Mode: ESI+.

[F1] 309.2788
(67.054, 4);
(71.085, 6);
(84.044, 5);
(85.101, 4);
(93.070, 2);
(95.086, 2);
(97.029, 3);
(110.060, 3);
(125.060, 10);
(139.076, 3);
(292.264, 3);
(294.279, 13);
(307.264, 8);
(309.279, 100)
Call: Best ion formula, uncertain: C20H37O2+. A better scan would help confirm this. Estimated probability 0.74. Retention time: 1095 s.

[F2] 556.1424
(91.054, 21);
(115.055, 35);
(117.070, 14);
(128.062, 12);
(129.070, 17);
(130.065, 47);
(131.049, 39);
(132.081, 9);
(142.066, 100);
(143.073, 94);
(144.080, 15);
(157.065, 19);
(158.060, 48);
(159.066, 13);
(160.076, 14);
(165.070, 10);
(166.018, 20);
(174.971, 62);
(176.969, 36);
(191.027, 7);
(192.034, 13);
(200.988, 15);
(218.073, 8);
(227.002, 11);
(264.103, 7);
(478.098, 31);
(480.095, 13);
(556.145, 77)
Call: Precursor loses C6H6 to 478.098. Low-mass fragments fit 144.080 C10H10N+, 142.066 C10H8N+, 132.081 C9H10N+, 130.065 C9H8N+, 129.070 C10H9+, 117.070 C9H9+, 115.055 C9H7+, 91.054 C7H7+. Often a marker: 130.065 (indole methylene), 91.054 (benzyl or tropylium); isomers are possible. Retention time: 1123 s.

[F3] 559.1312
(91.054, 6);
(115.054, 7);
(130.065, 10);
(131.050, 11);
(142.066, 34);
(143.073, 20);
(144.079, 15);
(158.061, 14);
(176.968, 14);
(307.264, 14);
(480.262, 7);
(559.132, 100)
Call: Low-mass fragments fit 142.066 C10H8N+, 130.065 C9H8N+, 115.054 C9H7+, 91.054 C7H7+. Often a marker: 130.065 (indole methylene), 91.054 (benzyl or tropylium); isomers are possible. Retention time: 1138 s.

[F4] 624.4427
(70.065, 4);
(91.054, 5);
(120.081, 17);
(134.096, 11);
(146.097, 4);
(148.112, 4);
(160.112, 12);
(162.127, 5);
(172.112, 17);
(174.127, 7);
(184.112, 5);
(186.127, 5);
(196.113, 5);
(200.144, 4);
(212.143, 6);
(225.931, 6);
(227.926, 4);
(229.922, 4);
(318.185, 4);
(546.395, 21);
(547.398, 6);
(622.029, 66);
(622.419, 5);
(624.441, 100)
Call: Precursor loses C6H6 to 546.395. Low-mass fragments fit 172.112 C12H14N+, 162.127 C11H16N+, 160.112 C11H14N+, 148.112 C10H14N+, 134.096 C9H12N+, 120.081 C8H10N+, 91.054 C7H7+, 70.065 C4H8N+. Often a marker: 120.081 (phenylalanine immonium); isomers are possible. Retention time: 1148 s.

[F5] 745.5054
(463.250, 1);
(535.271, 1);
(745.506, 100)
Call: Ion C38H74NaO12+, likely [M+Na]+ of C38H74O12; structure open. This ion alone may not settle the call. Estimated probability 0.75. Retention time: 1193 s.

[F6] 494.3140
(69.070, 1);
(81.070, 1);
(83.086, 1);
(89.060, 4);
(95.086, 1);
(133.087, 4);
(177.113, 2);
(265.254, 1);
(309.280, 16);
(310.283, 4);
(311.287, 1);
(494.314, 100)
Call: Low-mass fragments fit 133.087 C6H13O3+, 89.060 C4H9O2+. Often a marker: 133.087 (polyethylene glycol unit), 89.060 (polyethylene glycol unit); isomers are possible. Retention time: 1197 s.

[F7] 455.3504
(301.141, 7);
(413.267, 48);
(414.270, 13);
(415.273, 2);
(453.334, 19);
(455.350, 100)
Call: Best ion formula, uncertain: C30H47O3+. This spectrum alone may not be enough to confirm it. Retention time: 1246 s.

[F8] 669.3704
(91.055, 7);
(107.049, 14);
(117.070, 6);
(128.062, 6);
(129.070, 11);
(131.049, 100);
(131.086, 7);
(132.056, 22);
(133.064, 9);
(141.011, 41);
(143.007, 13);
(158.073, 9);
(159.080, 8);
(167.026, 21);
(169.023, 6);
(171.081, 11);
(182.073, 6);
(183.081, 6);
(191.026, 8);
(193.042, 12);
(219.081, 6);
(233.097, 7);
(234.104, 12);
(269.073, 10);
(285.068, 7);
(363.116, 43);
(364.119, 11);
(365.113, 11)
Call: Low-mass fragments fit 131.086 C10H11+, 129.070 C10H9+, 117.070 C9H9+, 91.055 C7H7+. Retention time: 1291 s.

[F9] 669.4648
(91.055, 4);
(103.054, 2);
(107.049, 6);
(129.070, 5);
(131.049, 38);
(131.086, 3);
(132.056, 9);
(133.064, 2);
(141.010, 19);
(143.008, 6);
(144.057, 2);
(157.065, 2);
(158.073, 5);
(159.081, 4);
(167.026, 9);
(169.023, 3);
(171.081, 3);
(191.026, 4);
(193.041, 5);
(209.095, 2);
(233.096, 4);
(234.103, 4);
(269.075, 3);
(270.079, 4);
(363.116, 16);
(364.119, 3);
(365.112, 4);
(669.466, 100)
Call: Low-mass fragments fit 131.086 C10H11+, 129.070 C10H9+, 103.054 C8H7+, 91.055 C7H7+. Retention time: 1293 s.

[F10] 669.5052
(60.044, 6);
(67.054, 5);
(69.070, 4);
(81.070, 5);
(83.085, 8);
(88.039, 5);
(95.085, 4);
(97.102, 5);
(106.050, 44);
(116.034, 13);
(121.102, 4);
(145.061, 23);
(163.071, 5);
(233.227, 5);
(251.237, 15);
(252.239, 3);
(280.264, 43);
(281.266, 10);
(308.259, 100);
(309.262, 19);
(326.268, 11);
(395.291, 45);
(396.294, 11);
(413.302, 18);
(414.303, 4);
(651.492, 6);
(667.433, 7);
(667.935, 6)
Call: Low-mass fragments fit 116.034 C4H6NO3+, 106.050 C3H8NO3+, 97.102 C7H13+, 88.039 C3H6NO2+, 83.085 C6H11+, 81.070 C6H9+, 67.054 C5H7+, 60.044 C2H6NO+. Candidate ion formulas, none certain: C37H69N2O8+ (score 0.90, explains 84%). The first would be C37H68N2O8 as [M+H]+. Retention time: 1326 s.

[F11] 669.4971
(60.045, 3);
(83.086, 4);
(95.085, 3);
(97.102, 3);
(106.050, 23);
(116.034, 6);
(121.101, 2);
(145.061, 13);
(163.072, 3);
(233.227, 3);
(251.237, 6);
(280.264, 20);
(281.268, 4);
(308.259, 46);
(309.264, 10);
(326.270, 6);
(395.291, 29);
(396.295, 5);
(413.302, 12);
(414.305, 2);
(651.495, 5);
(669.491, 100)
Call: Low-mass fragments fit 116.034 C4H6NO3+, 106.050 C3H8NO3+, 97.102 C7H13+, 95.085 C7H11+, 83.086 C6H11+, 60.045 C2H6NO+. Retention time: 1329 s.

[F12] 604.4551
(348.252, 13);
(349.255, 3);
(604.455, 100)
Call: Ion C34H63NNaO6+, likely [M+Na]+ of C34H63NO6; structure open. Estimated probability 0.83. Retention time: 1338 s.

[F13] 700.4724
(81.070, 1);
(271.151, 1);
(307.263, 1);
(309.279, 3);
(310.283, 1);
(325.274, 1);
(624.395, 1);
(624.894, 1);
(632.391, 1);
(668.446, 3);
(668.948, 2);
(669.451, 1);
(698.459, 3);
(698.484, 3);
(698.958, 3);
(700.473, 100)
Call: Precursor loses CH4O to 668.446. Low-mass fragments fit 81.070 C6H9+. Retention time: 1441 s.

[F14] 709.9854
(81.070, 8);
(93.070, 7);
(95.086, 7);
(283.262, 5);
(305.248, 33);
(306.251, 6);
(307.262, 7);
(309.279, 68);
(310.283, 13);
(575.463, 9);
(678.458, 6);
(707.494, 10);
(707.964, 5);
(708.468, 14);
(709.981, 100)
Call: Low-mass fragments fit 95.086 C7H11+, 93.070 C7H9+, 81.070 C6H9+. Retention time: 1448 s.

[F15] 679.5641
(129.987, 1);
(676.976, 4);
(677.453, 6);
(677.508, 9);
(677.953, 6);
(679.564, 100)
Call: Reads as inorganic or metal-containing ion. Estimated probability 0.80. Retention time: 1450 s.

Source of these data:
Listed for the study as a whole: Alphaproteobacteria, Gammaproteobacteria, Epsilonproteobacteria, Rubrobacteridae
Acquired on: maXis
Material: bacterial cells
Extract: acetone extract of biomass
Method: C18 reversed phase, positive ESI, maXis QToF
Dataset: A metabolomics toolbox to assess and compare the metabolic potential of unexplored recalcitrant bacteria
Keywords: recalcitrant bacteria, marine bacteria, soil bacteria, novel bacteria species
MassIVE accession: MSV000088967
